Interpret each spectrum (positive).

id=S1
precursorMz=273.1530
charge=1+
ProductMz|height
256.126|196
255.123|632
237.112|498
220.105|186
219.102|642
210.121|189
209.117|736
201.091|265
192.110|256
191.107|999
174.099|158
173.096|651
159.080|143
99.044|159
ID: Likely formula C13H18O5 ([M+NH4]+, ion C13H22NO5+). What was isolated is the M+1 isotope of that ion. (p = 0.83). Retention 2.9 min.

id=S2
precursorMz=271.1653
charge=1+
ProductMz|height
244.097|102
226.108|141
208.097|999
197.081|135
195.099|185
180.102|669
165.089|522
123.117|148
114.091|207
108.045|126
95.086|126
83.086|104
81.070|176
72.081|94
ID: Likely formula C13H19NO4 ([M+NH4]+, ion C13H23N2O4+). (p = 0.73). Retention 2.7 min.
Peak assignments: 72.081 = C4H10N+; 81.070 = C6H9+; 83.086 = C6H11+; 95.086 = C7H11+; 108.045 = C6H6NO+; 114.091 = C6H12NO+; 123.117 = C9H15+; 180.102 = C10H14NO2+ (C3H9NO2 lost); 197.081 = C10H13O4+ (C3H10N2 lost); 208.097 = C11H14NO3+ (C2H9NO lost); 226.108 = C11H16NO4+ (C2H7N lost)

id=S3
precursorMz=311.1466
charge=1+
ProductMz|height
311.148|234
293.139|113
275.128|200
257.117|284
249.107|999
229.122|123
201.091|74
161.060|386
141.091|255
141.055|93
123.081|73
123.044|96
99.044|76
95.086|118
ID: Ion formula probably C14H24NaO6+. The call may need more than this one scan. Retention 2.7 min.

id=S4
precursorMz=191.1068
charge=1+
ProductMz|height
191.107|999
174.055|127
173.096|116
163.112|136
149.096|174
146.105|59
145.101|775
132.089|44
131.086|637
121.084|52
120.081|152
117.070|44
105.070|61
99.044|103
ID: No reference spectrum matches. Ranked ion formulas (unconfirmed): C12H15O2+ 0.92. Assuming C12H15O2+: main product ions: 173.096 C12H13O+, 163.112 C11H15O+, 149.096 C10H13O+, 145.101 C11H13+, 131.086 C10H11+, 117.070 C9H9+, 105.070 C8H9+, 99.044 C5H7O2+. Mass differences fit CO to 163.112, C2H2O to 149.096, CH2O2 to 145.101, C2H4O2 to 131.086. Retention 2.9 min.

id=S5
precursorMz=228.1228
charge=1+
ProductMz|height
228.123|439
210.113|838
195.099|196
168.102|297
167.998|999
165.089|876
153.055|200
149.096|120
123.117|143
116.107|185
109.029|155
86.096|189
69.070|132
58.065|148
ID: Likely formula C11H17NO4 ([M+H]+, ion C11H18NO4+). (p = 0.73). Retention 2.6 min.
Peak assignments: 58.065 = C3H8N+; 69.070 = C5H9+; 86.096 = C5H12N+; 109.029 = C6H5O2+; 116.107 = C6H14NO+; 123.117 = C9H15+; 149.096 = C10H13O+ (CH5NO3 lost); 153.055 = C8H9O3+ (C3H9NO lost); 168.102 = C9H14NO2+ (C2H4O2 lost); 210.113 = C11H16NO3+ (H2O lost); 228.123 = C11H18NO4+ (precursor)

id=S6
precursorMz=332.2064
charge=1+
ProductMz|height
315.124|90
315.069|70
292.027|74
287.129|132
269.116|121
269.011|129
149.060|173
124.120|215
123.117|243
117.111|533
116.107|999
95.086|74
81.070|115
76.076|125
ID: Ion formula probably C16H30NO6+. A better scan would help confirm this. (p = 0.79). Retention 2.7 min.
Peak assignments: 81.070 = C6H9+; 95.086 = C7H11+; 123.117 = C9H15+; 149.060 = C9H9O2+

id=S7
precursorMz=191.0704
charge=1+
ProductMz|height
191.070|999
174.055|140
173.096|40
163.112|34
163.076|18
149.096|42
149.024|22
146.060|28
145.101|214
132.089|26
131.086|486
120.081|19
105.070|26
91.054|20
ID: Composition C11H11O3+; not identified further. A better scan would help confirm this. (p = 0.97). Retention 2.7 min.
Chance of each structure for C11H10O3 [M+H]+: 6% 8-hydroxy-3,5-dimethylchromen-2-one, Cc1cc2c(C)ccc(O)c2oc1=O; 6% 7-hydroxy-3,8-dimethylchromen-2-one, Cc1cc2ccc(O)c(C)c2oc1=O; 88% not listed
Peak assignments: 91.054 = C7H7+; 105.070 = C8H9+ (C3H2O3 lost); 149.024 = C8H5O3+ (C3H6 lost); 191.070 = C11H11O3+ (precursor)

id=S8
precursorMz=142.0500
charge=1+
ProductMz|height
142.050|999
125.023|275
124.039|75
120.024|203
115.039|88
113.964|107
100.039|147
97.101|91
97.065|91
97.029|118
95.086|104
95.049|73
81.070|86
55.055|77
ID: Composition C6H8NO3+; not identified further. A better scan would help confirm this. Retention 2.8 min.

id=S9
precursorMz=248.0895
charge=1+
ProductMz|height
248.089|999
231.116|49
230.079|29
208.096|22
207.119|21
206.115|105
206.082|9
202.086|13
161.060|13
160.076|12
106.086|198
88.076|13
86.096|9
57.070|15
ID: Likely formula C11H15NO4 ([M+Na]+, ion C11H15NNaO4+). (p = 0.82). Retention 2.7 min.
Peak assignments: 57.070 = C4H9+; 86.096 = C5H12N+; 88.076 = C4H10NO+; 106.086 = C4H12NO2+; 160.076 = C10H10NO+ (CH5NaO3 lost); 161.060 = C10H9O2+ (CH6NNaO2 lost); 206.082 = C11H12NO3+ (H3NaO lost); 230.079 = C11H13NNaO3+ (H2O lost); 248.089 = C11H15NNaO4+ (precursor)

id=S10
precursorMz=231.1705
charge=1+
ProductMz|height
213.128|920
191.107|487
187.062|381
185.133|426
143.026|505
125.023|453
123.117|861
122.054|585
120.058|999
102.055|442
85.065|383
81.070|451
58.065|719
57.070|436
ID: Ion formula probably C11H23N2O3+. (p = 0.81). Retention 2.8 min.
Peak assignments: 57.070 = C4H9+; 58.065 = C3H8N+; 81.070 = C6H9+; 85.065 = C5H9O+; 102.055 = C4H8NO2+; 120.058 = C8H8O+•; 123.117 = C9H15+; 125.023 = C6H5O3+

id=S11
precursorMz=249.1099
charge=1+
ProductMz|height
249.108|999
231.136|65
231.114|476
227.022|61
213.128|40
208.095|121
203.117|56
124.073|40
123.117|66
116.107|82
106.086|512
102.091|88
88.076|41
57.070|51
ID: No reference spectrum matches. No formula scored well. Small ions: 123.117 C9H15+, 116.107 C6H14NO+, 106.086 C4H12NO2+, 102.091 C5H12NO+, 88.076 C4H10NO+, 57.070 C4H9+. Retention 2.6 min.

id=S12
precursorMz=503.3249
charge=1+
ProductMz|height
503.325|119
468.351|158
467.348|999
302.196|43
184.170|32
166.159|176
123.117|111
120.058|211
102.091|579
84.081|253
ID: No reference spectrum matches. No formula scored well. Mass differences fit HCl to 467.348. Small ions: 166.159 C11H20N+, 123.117 C9H15+, 102.091 C5H12NO+, 84.081 C5H10N+. Retention 2.8 min.

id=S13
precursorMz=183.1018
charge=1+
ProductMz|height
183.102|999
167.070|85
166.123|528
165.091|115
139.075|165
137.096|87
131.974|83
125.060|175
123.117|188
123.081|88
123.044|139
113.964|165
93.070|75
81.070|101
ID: Likely formula C10H14O3 ([M+H]+, ion C10H15O3+). (p = 0.76). Retention 2.7 min.
Chance of each structure for C10H14O3 [M+H]+: 10% Ramulosin, CC1CC2CCCC(O)=C2C(=O)O1; 90% not listed
Peak assignments: 81.070 = C6H9+; 93.070 = C7H9+ (C3H6O3 lost); 123.044 = C7H7O2+ (C3H8O lost); 123.081 = C8H11O+ (C2H4O2 lost); 125.060 = C7H9O2+ (C3H6O lost); 137.096 = C9H13O+ (CH2O2 lost); 139.075 = C8H11O2+ (C2H4O lost); 165.091 = C10H13O2+ (H2O lost); 167.070 = C9H11O3+ (CH4 lost); 183.102 = C10H15O3+ (precursor)

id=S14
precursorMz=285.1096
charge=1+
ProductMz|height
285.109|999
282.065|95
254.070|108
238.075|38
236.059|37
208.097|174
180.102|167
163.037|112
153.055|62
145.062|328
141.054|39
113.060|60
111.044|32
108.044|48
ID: Likely formula C15H18O4 ([M+Na]+, ion C15H18NaO4+). Retention 2.8 min.

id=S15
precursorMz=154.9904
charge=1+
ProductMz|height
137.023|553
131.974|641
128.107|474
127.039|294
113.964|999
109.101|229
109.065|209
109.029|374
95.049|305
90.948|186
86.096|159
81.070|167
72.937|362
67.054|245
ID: Reads as iron adduct ion (FeC4H7N2O+). (p = 0.93). Retention 2.7 min.

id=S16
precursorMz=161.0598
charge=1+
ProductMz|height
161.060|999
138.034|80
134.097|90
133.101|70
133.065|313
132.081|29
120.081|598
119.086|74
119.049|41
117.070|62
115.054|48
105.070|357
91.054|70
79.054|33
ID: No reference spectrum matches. No formula scored well. Mass differences fit CO to 133.065, CO2 to 117.070. Small ions: 117.070 C9H9+, 115.054 C9H7+, 105.070 C8H9+, 91.054 C7H7+, 79.054 C6H7+. Retention 2.8 min.

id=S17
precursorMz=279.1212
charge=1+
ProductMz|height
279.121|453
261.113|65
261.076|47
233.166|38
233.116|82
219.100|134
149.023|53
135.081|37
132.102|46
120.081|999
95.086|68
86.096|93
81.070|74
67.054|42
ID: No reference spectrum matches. No formula scored well. Mass differences fit C2H4O2 to 219.100. Small ions: 120.081 C8H10N+, 95.086 C7H11+, 86.096 C5H12N+, 81.070 C6H9+. Retention 2.7 min.

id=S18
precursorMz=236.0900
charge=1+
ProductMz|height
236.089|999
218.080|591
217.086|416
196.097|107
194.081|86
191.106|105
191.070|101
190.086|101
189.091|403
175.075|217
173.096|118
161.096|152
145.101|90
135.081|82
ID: Ion formula probably C10H15NNaO4+. This ion alone may not settle the call. Retention 2.6 min.

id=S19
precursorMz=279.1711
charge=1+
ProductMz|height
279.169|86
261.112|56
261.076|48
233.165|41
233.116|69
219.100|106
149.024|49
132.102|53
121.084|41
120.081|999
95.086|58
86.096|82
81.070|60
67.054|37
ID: [M+H]+ of C15H22N2O3; a weak lead is H-Phe-Leu-OH, CC(C)CC(NC(=O)C(N)Cc1ccccc1)C(=O)O or something close to it. Likely class: Carboxylic acids and derivatives. (p = 0.50). Retention 2.7 min.
Peak assignments: 81.070 = C6H9+; 86.096 = C5H12N+; 95.086 = C7H11+; 120.081 = C8H10N+; 132.102 = C6H14NO2+; 149.024 = C8H5O3+; 233.165 = C14H21N2O+ (CH2O2 lost); 279.169 = C15H23N2O3+ (precursor)

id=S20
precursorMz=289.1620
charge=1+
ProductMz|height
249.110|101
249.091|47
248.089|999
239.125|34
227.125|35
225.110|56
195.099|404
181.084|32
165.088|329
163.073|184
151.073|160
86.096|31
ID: Ion formula probably C10H21N6O4+. Some main peaks are unassigned, so the spectrum may be mixed. Retention 2.7 min.

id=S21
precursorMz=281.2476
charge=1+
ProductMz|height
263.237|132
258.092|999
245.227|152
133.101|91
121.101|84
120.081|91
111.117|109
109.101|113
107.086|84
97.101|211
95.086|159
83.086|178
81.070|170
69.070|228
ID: Composition C18H33O2+; not identified further. (p = 1.00). Retention 2.6 min.
Peak assignments: 69.070 = C5H9+; 81.070 = C6H9+; 83.086 = C6H11+; 95.086 = C7H11+; 97.101 = C7H13+; 107.086 = C8H11+; 109.101 = C8H13+; 111.117 = C8H15+; 121.101 = C9H13+; 133.101 = C10H13+; 245.227 = C18H29+ (2 H2O lost); 263.237 = C18H31O+ (H2O lost)

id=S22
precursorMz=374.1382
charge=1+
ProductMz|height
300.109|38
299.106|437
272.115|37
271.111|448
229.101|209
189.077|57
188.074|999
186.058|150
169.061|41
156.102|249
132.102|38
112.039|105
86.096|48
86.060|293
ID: Likely formula C15H23N3O6S ([M+H]+, ion C15H24N3O6S+). Likely class: Carboxylic acids and derivatives. (p = 0.83). Retention 2.8 min.
Peak assignments: 86.060 = C4H8NO+; 86.096 = C5H12N+; 112.039 = C5H6NO2+; 156.102 = C8H14NO2+; 169.061 = C7H9N2O3+; 186.058 = C8H12NO2S+; 188.074 = C8H14NO2S+; 229.101 = C10H17N2O2S+; 271.111 = C12H19N2O3S+; 299.106 = C13H19N2O4S+ (C2H5NO2 lost)

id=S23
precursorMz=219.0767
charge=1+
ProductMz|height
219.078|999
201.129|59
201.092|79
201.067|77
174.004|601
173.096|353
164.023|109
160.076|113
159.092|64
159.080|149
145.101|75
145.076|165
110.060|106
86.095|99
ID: Composition C11H11N2O3+; not identified further. A better scan would help confirm this. Retention 2.8 min.

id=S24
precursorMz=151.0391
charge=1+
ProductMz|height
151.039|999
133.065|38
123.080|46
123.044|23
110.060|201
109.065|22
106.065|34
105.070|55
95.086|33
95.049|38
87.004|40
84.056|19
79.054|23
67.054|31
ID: Composition C8H7O3+; not identified further. This ion alone may not settle the call. Retention 2.8 min.

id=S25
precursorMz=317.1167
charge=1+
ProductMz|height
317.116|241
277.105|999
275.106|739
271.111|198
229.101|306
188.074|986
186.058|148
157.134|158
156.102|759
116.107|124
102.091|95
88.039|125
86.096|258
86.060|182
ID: Likely formula C13H20N2O5S ([M+H]+, ion C13H21N2O5S+). Likely class: Carboxylic acids and derivatives. (p = 0.91). Retention 2.9 min.
Peak assignments: 86.060 = C4H8NO+; 86.096 = C5H12N+; 88.039 = C3H6NO2+; 102.091 = C5H12NO+; 116.107 = C6H14NO+; 156.102 = C8H14NO2+; 157.134 = C8H17N2O+; 186.058 = C8H12NO2S+; 188.074 = C8H14NO2S+; 229.101 = C10H17N2O2S+ (C3H4O3 lost); 271.111 = C12H19N2O3S+ (CH2O2 lost); 275.106 = C11H19N2O4S+ (C2H2O lost); 317.116 = C13H21N2O5S+ (precursor)

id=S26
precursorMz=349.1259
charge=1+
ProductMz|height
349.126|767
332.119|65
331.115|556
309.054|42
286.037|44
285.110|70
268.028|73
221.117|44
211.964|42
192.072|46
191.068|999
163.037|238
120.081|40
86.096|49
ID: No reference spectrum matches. No formula scored well. Mass differences fit H2O to 331.115. Retention 2.6 min.

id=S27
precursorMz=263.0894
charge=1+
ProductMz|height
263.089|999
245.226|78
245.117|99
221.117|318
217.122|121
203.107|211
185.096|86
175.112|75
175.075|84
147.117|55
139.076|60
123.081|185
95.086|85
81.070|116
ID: Likely formula C12H16O5 ([M+Na]+, ion C12H16NaO5+). A better scan would help confirm this. (p = 0.80). Retention 2.7 min.
Peak assignments: 81.070 = C6H9+; 95.086 = C7H11+; 123.081 = C8H11O+; 139.076 = C8H11O2+; 175.075 = C11H11O2+ (CH5NaO3 lost); 263.089 = C12H16NaO5+ (precursor)

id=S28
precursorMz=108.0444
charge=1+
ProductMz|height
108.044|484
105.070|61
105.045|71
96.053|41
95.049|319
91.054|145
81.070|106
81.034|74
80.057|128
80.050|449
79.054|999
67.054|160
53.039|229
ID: Composition C6H6NO+; not identified further. Retention 2.7 min.

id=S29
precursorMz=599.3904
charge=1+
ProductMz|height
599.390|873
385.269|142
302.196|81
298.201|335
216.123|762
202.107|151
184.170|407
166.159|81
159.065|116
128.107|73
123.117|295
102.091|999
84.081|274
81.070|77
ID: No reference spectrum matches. Ranked ion formulas (unconfirmed): C31H55N2O9+ 0.67. Assuming C31H55N2O9+: fragment formulas: 385.269 C20H37N2O5+, 302.196 C15H28NO5+, 298.201 C16H28NO4+, 216.123 C10H18NO4+, 202.107 C9H16NO4+, 184.170 C11H22NO+, 166.159 C11H20N+, 159.065 C7H11O4+, 128.107 C7H14NO+, 123.117 C9H15+, 102.091 C5H12NO+, 84.081 C5H10N+, 81.070 C6H9+. Retention 2.9 min.

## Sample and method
Source: Alternaria
MS platform: Q Exactive
Study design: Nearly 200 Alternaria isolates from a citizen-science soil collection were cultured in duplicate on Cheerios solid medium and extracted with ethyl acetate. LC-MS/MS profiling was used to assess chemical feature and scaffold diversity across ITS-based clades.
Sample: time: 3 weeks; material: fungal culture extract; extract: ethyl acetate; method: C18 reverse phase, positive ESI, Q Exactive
Study: Chemical and Genetic Fungal Diversity
Accession: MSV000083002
